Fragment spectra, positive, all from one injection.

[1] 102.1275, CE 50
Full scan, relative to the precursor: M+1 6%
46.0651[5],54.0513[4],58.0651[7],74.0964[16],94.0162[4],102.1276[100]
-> Likely formula C6H15N ([M+H]+, ion C6H16N+). Likely class: Organonitrogen compounds. Estimated probability 0.83. Eluted at 0.7 min.
Fragment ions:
102.1276 = precursor
74.0964 = C4H12N+
58.0651 = C3H8N+
46.0651 = C2H8N+
Structure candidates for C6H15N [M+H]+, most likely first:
41% Triethylamine, CCN(CC)CC
21% hexylamine, CCCCCCN
5% methanidyl(pentan-2-yl)azanium, [CH2-][NH2+]C(C)CCC
33% none of these

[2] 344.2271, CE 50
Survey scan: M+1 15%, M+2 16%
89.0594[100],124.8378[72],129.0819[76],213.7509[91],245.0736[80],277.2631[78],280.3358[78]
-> Tentatively heptaethylene glycol, OCCOCCOCCOCCOCCOCCOCCO (C14H30O8, [M+NH4]+). Much of the strong signal is not assigned to this ion. Eluted at 0.7 min.

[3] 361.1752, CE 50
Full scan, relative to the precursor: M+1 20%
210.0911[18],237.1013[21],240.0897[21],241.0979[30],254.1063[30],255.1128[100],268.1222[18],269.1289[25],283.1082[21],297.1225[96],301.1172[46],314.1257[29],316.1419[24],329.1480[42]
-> Likely formula C19H24N2O5 ([M+H]+, ion C19H25N2O5+). Estimated probability 0.89. Eluted at 0.8 min.
Fragment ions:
316.1419 = C17H20N2O4+•
314.1257 = C17H18N2O4+•
301.1172 = C16H17N2O4+
297.1225 = C17H17N2O3+
283.1082 = C16H15N2O3+
269.1289 = C16H17N2O2+
255.1128 = C15H15N2O2+
240.0897 = C14H12N2O2+•
210.0911 = C14H12NO+

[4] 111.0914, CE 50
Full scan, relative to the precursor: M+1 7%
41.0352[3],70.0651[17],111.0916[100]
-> Ion formula C6H11N2+; adduct and structure open. This scan alone may not settle the call. Estimated probability 0.97. Eluted at 0.7 min.
Fragment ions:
111.0916 = precursor
70.0651 = C4H8N+

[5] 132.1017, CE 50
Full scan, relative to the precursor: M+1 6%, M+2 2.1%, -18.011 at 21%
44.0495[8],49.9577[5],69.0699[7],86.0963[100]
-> [M+H]+ of C6H13NO2; probably Leucine, CC(C)CC(N)C(=O)O or a near isomer. Likely class: Carboxylic acids and derivatives. Estimated probability 0.82. Eluted at 0.7 min.
Fragment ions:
86.0963 = C5H12N+
69.0699 = C5H9+
44.0495 = C2H6N+
Structure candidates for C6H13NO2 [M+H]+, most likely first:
82% Leucine, CC(C)CC(N)C(=O)O
18% none of these

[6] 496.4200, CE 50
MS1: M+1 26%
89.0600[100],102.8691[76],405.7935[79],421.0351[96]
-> Best ion formula, uncertain: C26H58NO7+. This scan alone may not settle the call. Much of the strong signal is not assigned to this ion. Eluted at 0.7 min.

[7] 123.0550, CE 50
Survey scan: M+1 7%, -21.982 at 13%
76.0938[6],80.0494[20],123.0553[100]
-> Likely formula C6H6N2O ([M+H]+, ion C6H7N2O+). This scan alone may not settle the call. Estimated probability 0.78. Eluted at 0.7 min.
Fragment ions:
123.0553 = precursor
80.0494 = C5H6N+
Structure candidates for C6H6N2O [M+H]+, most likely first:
39% Nicotinamide, NC(=O)c1cccnc1
6% Isonicotinamide, NC(=O)c1ccncc1
55% none of these

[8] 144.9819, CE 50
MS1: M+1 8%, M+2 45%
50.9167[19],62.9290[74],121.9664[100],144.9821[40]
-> Likely inorganic or metal-containing ion. This scan alone may not settle the call. Estimated probability 0.78. Eluted at 0.7 min.

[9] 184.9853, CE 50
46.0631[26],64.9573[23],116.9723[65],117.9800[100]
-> Likely inorganic or metal-containing ion. Estimated probability 0.65. Eluted at 0.8 min.

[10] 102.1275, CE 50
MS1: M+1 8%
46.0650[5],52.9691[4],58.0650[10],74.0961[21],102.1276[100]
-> [M+H]+ of C6H15N; a weak lead is Triethylamine, CCN(CC)CC or something close to it. Likely class: Organonitrogen compounds. Estimated probability 0.51. Eluted at 0.7 min.
Fragment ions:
102.1276 = precursor
74.0961 = C4H12N+
58.0650 = C3H8N+
46.0650 = C2H8N+
Structure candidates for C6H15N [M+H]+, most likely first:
48% Triethylamine, CCN(CC)CC
52% none of these

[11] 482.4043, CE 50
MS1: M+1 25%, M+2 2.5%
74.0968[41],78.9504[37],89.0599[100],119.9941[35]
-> Ion formula C25H56NO7+; adduct and structure open. Likely class: Organooxygen compounds. This scan alone may not settle the call. Estimated probability 0.95. Eluted at 0.7 min.

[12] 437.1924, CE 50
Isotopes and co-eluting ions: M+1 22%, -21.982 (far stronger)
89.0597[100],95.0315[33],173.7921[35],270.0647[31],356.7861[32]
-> Best ion formula, uncertain: C24H30NaO6+. Another ion of the same compound would help confirm this. Eluted at 0.8 min.

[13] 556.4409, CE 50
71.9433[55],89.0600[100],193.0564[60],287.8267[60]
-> Best ion formula, uncertain: C28H62NO9+. Eluted at 0.8 min.

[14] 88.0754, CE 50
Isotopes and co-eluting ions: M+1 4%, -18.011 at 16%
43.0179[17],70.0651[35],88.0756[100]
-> Likely formula C4H9NO ([M+H]+, ion C4H10NO+). Estimated probability 0.88. Eluted at 0.7 min.
Fragment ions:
88.0756 = precursor
70.0651 = C4H8N+
43.0179 = C2H3O+
Structure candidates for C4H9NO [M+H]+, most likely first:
24% Dimethylacetamide, CC(=O)N(C)C
7% 3-aminobutan-2-one, CC(=O)C(C)N
4% pyrrolidin-3-ol, OC1CCNC1
3% 2-(1-Aziridinyl)ethanol, OCCN1CC1
62% none of these

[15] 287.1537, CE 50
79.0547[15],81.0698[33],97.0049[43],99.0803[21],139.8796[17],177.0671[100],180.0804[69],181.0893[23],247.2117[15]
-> Fragments with one fitting formula: 99.0803 C6H11O+, 81.0698 C6H9+. The spectrum may be mixed. Eluted at 0.7 min.

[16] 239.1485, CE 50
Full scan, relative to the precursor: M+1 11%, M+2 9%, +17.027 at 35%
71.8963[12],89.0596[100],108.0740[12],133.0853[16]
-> Tentatively pentaethylene glycol, OCCOCCOCCOCCOCCO (C10H22O6, [M+H]+). Estimated probability 0.59. Eluted at 0.8 min.
Fragment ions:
133.0853 = C6H13O3+
89.0596 = C4H9O2+
Structure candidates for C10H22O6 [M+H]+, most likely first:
59% pentaethylene glycol, OCCOCCOCCOCCOCCO
41% none of these

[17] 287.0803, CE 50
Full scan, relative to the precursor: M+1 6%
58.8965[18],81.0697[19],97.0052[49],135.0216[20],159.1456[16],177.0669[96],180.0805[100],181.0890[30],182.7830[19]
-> Best ion formula, uncertain: C9H21O6P2+. This scan alone may not settle the call. Eluted at 0.7 min.

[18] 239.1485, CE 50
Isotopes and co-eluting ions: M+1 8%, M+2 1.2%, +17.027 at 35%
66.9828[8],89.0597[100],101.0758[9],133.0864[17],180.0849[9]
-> Tentatively pentaethylene glycol, OCCOCCOCCOCCOCCO (C10H22O6, [M+H]+). Estimated probability 0.52. Eluted at 0.7 min.
Fragment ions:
133.0864 = C6H13O3+
89.0597 = C4H9O2+
Structure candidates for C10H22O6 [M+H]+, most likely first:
52% pentaethylene glycol, OCCOCCOCCOCCOCCO
48% none of these

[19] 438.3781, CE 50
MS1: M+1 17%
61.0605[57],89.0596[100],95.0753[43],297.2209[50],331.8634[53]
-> Ion formula C23H52NO6+; adduct and structure open. This scan alone may not settle the call. Much of the strong signal is not assigned to this ion. Eluted at 0.7 min.

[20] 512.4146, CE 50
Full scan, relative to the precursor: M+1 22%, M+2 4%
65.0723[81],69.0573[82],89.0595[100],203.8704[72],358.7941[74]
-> Best ion formula, uncertain: C26H58NO8+. This scan alone may not settle the call. Much of the strong signal is not assigned to this ion. Eluted at 0.6 min.

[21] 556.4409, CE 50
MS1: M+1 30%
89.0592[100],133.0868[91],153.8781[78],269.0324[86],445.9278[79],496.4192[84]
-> [M+NH4]+ of C28H58O9; a weak lead is Octaethylene glycol monododecyl ether, CCCCCCCCCCCCOCCOCCOCCOCCOCCOCCOCCOCCO or something close to it. Eluted at 0.7 min.

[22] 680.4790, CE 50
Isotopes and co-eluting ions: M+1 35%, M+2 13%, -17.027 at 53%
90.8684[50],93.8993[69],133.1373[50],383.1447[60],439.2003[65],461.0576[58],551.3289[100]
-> Ion formula C42H67NO4P+; adduct and structure open. This scan alone may not settle the call. Much of the strong signal is not assigned to this ion. Eluted at 0.7 min.

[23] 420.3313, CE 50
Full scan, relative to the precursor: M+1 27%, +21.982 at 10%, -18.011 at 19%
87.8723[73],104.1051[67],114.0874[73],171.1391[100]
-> Best ion formula, uncertain: C22H46NO6+. This scan alone may not settle the call. Eluted at 0.7 min.

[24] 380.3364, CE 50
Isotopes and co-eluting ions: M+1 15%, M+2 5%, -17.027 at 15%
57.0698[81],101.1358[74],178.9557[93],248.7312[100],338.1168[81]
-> Ion formula C20H46NO5+; adduct and structure open. This scan alone may not settle the call. Much of the strong signal is not assigned to this ion. Eluted at 0.7 min.

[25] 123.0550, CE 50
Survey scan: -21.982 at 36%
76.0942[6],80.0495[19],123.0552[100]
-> Likely formula C6H6N2O ([M+H]+, ion C6H7N2O+). This scan alone may not settle the call. Estimated probability 0.78. Eluted at 0.8 min.
Fragment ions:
123.0552 = precursor
80.0495 = C5H6N+
Structure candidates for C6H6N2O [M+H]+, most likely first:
39% Nicotinamide, NC(=O)c1cccnc1
9% Isonicotinamide, NC(=O)c1ccncc1
6% 4H-pyrrolo[1,2-e][1,2,5]oxadiazine, C1=NOc2cccn2C1
46% none of these

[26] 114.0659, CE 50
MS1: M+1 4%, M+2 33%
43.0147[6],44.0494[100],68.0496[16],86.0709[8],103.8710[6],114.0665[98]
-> Likely Creatinine, CN1CC(=O)NC1=N (C4H7N3O, [M+H]+). Estimated probability 0.85. Eluted at 0.7 min.
Fragment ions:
114.0665 = precursor
86.0709 = C3H8N3+
44.0494 = C2H6N+
Structure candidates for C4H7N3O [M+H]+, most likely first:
85% Creatinine, CN1CC(=O)NC1=N
15% none of these

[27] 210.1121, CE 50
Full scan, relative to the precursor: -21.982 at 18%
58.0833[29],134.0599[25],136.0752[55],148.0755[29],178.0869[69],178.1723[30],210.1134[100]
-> Likely formula C11H15NO3 ([M+H]+, ion C11H16NO3+). Estimated probability 0.87. Eluted at 0.8 min.
Fragment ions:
210.1134 = precursor
178.0869 = C10H12NO2+
148.0755 = C9H10NO+
136.0752 = C8H10NO+
134.0599 = C8H8NO+
Structure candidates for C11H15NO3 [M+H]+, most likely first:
27% methyl 4-acetyl-1,2,5-trimethylpyrrole-3-carboxylate, COC(=O)c1c(C(C)=O)c(C)n(C)c1C
4% COC(OC)c1cccc(NC(C)=O)c1 (in silico)
69% none of these

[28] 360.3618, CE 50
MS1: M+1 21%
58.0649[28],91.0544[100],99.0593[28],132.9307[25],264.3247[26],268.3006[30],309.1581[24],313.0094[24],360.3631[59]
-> Ion formula C25H46N+; adduct and structure open. This scan alone may not settle the call. Eluted at 0.7 min.

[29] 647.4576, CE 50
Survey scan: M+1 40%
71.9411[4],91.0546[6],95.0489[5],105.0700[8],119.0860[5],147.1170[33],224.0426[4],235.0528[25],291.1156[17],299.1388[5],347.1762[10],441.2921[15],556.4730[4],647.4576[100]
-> Tentatively Irgafos 168, CC(C)(C)c1ccc(OP(Oc2ccc(C(C)(C)C)cc2C(C)(C)C)Oc2ccc(C(C)(C)C)cc2C(C)(C)C)c(C(C)(C)C)c1 (C42H63O3P, [M+H]+). Likely class: Benzene and substituted derivatives. Estimated probability 0.58. Eluted at 0.8 min.
Fragment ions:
647.4576 = precursor
347.1762 = C20H28O3P+
291.1156 = C23H15+
147.1170 = C11H15+
119.0860 = C9H11+
105.0700 = C8H9+
91.0546 = C7H7+
Structure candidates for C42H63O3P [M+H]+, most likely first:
58% Irgafos 168, CC(C)(C)c1ccc(OP(Oc2ccc(C(C)(C)C)cc2C(C)(C)C)Oc2ccc(C(C)(C)C)cc2C(C)(C)C)c(C(C)(C)C)c1
3% tris(3,5-ditert-butylphenyl) phosphite, CC(C)(C)c1cc(OP(Oc2cc(C(C)(C)C)cc(C(C)(C)C)c2)Oc2cc(C(C)(C)C)cc(C(C)(C)C)c2)cc(C(C)(C)C)c1
3% tris(2,5-ditert-butylphenyl) phosphite, CC(C)(C)c1ccc(C(C)(C)C)c(OP(Oc2cc(C(C)(C)C)ccc2C(C)(C)C)Oc2cc(C(C)(C)C)ccc2C(C)(C)C)c1
36% none of these

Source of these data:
Sample origin: Homo sapiens (uninfected)
Acquired on: Thermo Orbitrap Exploris 240
Health: uninfected
Dose: 41 µM
Time: 8 h
Material: red blood cells
Sample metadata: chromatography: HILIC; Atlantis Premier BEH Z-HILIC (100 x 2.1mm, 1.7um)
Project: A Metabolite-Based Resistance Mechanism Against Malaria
